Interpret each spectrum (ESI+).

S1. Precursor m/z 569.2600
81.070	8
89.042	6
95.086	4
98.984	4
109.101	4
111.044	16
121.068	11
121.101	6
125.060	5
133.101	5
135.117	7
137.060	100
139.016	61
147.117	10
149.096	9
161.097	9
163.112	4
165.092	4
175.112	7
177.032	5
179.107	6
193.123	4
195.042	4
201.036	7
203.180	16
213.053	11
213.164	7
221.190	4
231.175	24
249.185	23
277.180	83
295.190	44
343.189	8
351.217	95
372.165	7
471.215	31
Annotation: Small ions: 149.096 C10H13O+, 147.117 C11H15+, 111.044 C6H7O2+. tR 405 s.

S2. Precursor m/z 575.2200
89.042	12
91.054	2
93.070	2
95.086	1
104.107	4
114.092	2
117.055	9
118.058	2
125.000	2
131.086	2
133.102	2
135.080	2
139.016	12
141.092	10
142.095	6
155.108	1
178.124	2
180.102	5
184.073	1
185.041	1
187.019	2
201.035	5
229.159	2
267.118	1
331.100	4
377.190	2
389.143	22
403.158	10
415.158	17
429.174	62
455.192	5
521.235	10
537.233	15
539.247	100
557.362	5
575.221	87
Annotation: Small ions: 141.092 C8H13O2+, 117.055 C5H9O3+. tR 406 s.

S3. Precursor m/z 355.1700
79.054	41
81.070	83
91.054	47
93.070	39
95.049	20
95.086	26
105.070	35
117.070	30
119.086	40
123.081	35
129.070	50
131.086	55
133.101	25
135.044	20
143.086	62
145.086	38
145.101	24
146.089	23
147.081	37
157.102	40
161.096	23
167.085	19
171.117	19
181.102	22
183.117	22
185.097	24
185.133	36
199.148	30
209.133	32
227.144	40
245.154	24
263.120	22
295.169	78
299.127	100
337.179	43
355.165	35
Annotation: Fragments: 143.086 C11H11+, 81.070 C6H9+. Tentative composition C20H28KO3+. tR 410 s.

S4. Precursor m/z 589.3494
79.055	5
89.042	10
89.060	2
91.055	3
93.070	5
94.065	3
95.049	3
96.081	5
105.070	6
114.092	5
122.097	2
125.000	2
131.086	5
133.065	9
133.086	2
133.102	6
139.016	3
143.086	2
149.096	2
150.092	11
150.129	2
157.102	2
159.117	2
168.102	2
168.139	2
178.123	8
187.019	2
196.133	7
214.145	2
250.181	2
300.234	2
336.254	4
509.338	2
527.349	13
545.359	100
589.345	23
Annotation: Losses from the precursor: CO2 to 545.359. Fragments: 545.359 C31H49N2O6+, 527.349 C31H47N2O5+, 196.133 C11H18NO2+, 178.123 C11H16NO+, 150.092 C9H12NO+, 133.065 C9H9O+. Tentative composition C32H49N2O8+. tR 414 s.

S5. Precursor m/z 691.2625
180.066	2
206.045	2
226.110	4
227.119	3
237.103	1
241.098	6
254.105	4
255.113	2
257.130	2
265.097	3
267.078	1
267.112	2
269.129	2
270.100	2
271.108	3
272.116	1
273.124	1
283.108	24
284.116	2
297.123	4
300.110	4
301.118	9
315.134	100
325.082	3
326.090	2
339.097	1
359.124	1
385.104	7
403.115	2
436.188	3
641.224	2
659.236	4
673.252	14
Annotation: Losses from the precursor: H2O to 673.252. Tentative composition C35H39N4O11+. tR 415 s.

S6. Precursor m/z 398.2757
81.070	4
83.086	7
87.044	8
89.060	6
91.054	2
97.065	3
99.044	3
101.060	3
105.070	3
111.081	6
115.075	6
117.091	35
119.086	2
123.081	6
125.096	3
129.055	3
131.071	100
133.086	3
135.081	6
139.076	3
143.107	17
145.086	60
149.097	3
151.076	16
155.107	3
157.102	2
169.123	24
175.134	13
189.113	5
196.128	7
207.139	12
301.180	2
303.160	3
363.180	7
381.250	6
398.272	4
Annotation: Peaks explained: 145.086 C7H13O3+, 131.071 C6H11O3+. Likely formula C18H36O8 ([M+NH4]+, ion C18H40NO8+). tR 417 s.

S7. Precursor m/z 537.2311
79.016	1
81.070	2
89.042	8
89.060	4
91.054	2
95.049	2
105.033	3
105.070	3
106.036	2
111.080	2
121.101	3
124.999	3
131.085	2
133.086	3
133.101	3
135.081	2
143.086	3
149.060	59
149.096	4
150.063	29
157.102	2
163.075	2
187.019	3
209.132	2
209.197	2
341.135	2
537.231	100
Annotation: Small ions: 149.096 C10H13O+, 105.070 C8H9+, 89.060 C4H9O2+. tR 418 s.

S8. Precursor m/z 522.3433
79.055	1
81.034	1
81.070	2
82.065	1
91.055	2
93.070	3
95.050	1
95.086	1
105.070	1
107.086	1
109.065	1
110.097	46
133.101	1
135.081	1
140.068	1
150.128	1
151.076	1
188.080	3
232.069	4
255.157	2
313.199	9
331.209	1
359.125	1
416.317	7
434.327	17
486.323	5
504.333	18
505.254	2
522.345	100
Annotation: Losses from the precursor: H2O to 504.333, 2 H2O to 486.323. Likely formula C29H47NO7 ([M+H]+, ion C29H48NO7+). A better scan would help confirm this. tR 420 s.

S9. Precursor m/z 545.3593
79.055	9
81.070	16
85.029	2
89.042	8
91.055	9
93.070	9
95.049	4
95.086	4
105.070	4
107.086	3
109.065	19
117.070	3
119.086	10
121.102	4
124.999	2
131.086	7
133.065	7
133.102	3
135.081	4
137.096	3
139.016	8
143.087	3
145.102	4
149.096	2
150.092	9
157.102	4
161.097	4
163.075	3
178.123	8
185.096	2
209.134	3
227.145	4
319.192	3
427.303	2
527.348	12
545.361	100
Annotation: Losses from the precursor: H2O to 527.348. Small ions: 119.086 C9H11+, 109.065 C7H9O+, 81.070 C6H9+. tR 421 s.

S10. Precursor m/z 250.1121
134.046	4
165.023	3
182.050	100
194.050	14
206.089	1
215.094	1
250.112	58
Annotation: Losses from the precursor: C4H8 to 194.050, C5H8 to 182.050. Fragment formulas: 194.050 C7H8N5S+, 182.050 C6H8N5S+, 134.046 C5H4N5+. Tentatively N-(3-methylbut-2-enyl)-2-methylsulfanyl-7H-purin-6-amine, CSc1nc(NCC=C(C)C)c2[nH]cnc2n1 (C11H15N5S, [M+H]+). tR 428 s.
Ranked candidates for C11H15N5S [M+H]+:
N-(3-methylbut-2-enyl)-2-methylsulfanyl-7H-purin-6-amine, CSc1nc(NCC=C(C)C)c2[nH]cnc2n1: 0.61
none of these: 0.39

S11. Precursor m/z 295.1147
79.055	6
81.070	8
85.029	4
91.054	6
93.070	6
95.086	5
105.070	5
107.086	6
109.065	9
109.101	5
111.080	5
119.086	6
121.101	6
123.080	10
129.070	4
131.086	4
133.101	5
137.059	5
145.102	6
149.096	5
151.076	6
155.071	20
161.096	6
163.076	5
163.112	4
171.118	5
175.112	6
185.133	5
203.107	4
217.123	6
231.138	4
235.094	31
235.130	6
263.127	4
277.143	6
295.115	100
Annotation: Losses from the precursor: C2H4O2 to 235.094. Tentative composition C13H20NaO6+. This ion alone may not settle the call. tR 428 s.

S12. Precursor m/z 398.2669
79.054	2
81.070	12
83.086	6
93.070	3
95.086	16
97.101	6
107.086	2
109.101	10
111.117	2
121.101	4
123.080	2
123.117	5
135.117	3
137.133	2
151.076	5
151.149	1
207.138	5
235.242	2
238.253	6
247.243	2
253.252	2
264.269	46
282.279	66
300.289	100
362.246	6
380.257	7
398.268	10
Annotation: Losses from the precursor: H3PO4 to 300.289. Fragment formulas: 300.289 C18H38NO2+, 95.086 C7H11+. Probably SPBP 18:0;O3, C18H40NO6P, as [M+H]+. tR 434 s.

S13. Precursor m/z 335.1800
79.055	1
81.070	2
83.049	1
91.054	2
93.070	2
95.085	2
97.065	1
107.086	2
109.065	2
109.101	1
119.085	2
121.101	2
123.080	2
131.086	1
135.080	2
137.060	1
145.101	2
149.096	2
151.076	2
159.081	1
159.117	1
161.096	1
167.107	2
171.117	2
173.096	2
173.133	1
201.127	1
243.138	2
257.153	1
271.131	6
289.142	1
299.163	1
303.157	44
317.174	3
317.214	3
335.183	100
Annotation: Small ions: 121.101 C9H13+, 107.086 C8H11+. tR 435 s.

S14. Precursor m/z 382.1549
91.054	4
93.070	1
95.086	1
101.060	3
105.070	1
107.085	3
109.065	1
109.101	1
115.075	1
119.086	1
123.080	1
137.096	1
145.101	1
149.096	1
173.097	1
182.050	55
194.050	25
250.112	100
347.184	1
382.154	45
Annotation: Losses from the precursor: C5H8O4 to 250.112. Peaks explained: 250.112 C11H16N5S+, 194.050 C7H8N5S+, 182.050 C6H8N5S+. Likely CSc1nc(NCC=C(C)C)c2ncn(C3OC(CO)C(O)C3O)c2n1 (C16H23N5O4S, [M+H]+). Class: Purine nucleosides. tR 437 s.
Ranked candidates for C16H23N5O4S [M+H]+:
CSc1nc(NCC=C(C)C)c2ncn(C3OC(CO)C(O)C3O)c2n1: 0.74
none of these: 0.26

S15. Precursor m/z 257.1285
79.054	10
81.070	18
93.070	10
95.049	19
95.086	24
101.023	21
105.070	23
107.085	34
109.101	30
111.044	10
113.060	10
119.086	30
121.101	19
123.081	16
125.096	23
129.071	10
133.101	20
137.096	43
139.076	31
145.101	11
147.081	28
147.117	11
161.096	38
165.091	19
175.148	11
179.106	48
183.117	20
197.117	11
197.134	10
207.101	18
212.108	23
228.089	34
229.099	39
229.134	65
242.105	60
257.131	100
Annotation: Losses from the precursor: CO to 229.134, CH3NO to 212.108. Ranked ion formulas (unconfirmed): C15H17N2O2+, score 0.83. The first would be C15H16N2O2 as [M+H]+. Under C15H17N2O2+: assigned ions: 229.134 C14H17N2O+, 179.106 C11H15O2+, 161.096 C11H13O+, 139.076 C8H11O2+, 137.096 C9H13O+, 107.085 C8H11+. tR 440 s.

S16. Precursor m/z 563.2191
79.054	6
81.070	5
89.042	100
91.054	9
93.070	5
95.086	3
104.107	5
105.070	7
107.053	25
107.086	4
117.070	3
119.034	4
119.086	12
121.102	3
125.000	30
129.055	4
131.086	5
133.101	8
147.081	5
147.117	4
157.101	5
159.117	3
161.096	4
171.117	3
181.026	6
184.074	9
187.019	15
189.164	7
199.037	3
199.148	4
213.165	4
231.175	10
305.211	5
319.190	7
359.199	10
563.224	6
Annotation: Small ions: 133.101 C10H13+, 119.086 C9H11+, 91.054 C7H7+. Ranked ion formulas (unconfirmed): C29H36N2NaO6S+, score 0.21. tR 443 s.

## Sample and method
Organism or sample type: Pseudo-nitzschia delicatissima
Mass spectrometer: Q-Exactive
Study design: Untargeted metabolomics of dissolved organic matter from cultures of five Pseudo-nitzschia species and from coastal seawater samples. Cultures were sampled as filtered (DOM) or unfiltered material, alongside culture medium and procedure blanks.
Extract: unfiltered
Material: culture dissolved organic matter
Project: Pseudonitzschia Metabolomes
MassIVE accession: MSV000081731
